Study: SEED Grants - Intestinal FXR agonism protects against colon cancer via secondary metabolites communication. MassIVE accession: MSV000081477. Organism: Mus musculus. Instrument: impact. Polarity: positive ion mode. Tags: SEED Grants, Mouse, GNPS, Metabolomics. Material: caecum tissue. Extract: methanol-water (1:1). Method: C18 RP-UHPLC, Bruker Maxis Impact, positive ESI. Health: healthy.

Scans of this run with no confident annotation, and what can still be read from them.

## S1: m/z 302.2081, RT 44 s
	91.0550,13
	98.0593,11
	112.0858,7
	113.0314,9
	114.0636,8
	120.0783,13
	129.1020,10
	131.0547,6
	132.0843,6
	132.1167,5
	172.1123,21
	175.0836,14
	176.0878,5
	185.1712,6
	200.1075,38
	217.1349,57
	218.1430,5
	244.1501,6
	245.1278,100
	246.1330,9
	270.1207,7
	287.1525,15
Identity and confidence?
Fragments with one fitting formula: 112.0858 C5H10N3+.

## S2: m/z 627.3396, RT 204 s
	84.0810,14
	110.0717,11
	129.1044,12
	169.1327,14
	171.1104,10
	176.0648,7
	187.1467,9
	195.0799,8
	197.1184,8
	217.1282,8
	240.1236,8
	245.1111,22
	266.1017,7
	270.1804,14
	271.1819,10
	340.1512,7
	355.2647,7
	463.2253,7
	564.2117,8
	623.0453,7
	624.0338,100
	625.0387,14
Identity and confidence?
Fragments with one fitting formula: 84.0810 C5H10N+.

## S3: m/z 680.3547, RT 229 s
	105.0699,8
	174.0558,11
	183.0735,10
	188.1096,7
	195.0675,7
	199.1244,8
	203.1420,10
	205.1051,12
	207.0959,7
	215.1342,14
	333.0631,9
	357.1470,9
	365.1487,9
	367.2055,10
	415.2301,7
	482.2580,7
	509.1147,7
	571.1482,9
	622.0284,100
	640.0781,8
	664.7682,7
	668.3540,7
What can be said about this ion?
Fragments with one fitting formula: 105.0699 C8H9+.
